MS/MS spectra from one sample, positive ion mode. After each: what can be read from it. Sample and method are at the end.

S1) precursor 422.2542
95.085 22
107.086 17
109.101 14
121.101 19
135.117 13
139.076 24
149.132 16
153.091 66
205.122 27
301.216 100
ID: Peaks explained: 301.216 C20H29O2+, 205.122 C13H17O2+, 153.091 C9H13O2+, 139.076 C8H11O2+. Likely formula C23H32O6 ([M+NH4]+, ion C23H36NO6+). Estimated probability 0.80. Retention 5.8 min.

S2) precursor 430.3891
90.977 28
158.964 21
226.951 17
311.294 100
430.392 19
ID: Tentatively bis(2-hydroxyethyl)-methyl-(2-octadecanoyloxyethyl)azanium, CCCCCCCCCCCCCCCCCC(=O)OCC[N+](C)(CCO)CCO or a related isomer (C25H52NO4, [M]+). This scan alone may not settle the call. Estimated probability 0.55. Retention 7.6 min.
Structure candidates, most likely first: 0.55 bis(2-hydroxyethyl)-methyl-(2-octadecanoyloxyethyl)azanium, CCCCCCCCCCCCCCCCCC(=O)OCC[N+](C)(CCO)CCO as [M]+ | 0.03 2-(2-prop-2-enoxyethoxy)ethyl octadecanoate, C=CCOCCOCCOC(=O)CCCCCCCCCCCCCCCCC as [M+NH4]+ | 0.03 2-[2-[2-(methylamino)ethoxy]ethoxy]ethyl octadecanoate, CCCCCCCCCCCCCCCCCC(=O)OCCOCCOCCNC as [M+H]+ | 0.39 not listed

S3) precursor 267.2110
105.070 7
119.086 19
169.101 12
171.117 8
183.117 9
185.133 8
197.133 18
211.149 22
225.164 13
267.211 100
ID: Assigned ions: 225.164 C17H21+, 197.133 C15H17+, 169.101 C13H13+, 119.086 C9H11+. The ion is C20H27+. Estimated probability 1.00. Retention 7.0 min.

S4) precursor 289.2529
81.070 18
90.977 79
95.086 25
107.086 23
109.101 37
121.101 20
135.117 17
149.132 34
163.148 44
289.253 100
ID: Main product ions: 163.148 C12H19+, 109.101 C8H13+. The ion is C20H33O+. Estimated probability 1.00. Retention 4.8 min.

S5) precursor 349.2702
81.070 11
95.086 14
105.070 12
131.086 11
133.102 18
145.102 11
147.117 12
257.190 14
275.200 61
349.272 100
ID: Ion formula probably C20H38NaO3+. Another ion of the same compound would help confirm this. Estimated probability 0.77. Retention 5.4 min.

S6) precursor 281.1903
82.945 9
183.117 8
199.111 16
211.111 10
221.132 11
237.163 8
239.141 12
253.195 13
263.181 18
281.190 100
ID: Fragments: 253.195 C19H25+, 221.132 C17H17+, 211.111 C15H15O+, 199.111 C14H15O+. Ion formula probably C20H25O+. Estimated probability 0.65. Retention 5.3 min.
Structure candidates, most likely first: 0.19 1-(3-hex-1-ynyl-1H-inden-2-yl)pentan-1-one, CCCCC#CC1=C(C(=O)CCCC)Cc2ccccc21 as [M+H]+ | 0.13 microstegiol, Cc1ccc2c3c1CCCC(C)(C)C3(O)C(=O)C(C(C)C)=C2 as [M+H-H2O]+ | 0.07 CC(C)c1ccc2c(c1)CCC1=CC(=O)C3(C)CCCC123 as [M+H]+ | 0.04 Cc1ccc2c3c1CCCC(C)(O)C3(C)C(=O)C(C(C)C)=C2 as [M+H-H2O]+ | 0.57 not listed

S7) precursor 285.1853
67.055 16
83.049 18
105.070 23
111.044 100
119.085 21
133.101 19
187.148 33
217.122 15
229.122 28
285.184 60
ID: Ion formula probably C19H25O2+. This scan alone may not settle the call. Estimated probability 0.88. Retention 5.3 min.

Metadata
Source given for the study: environmental samples
Mass spectrometer: Q Exactive
Method: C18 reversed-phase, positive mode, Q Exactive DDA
Material: soil
Data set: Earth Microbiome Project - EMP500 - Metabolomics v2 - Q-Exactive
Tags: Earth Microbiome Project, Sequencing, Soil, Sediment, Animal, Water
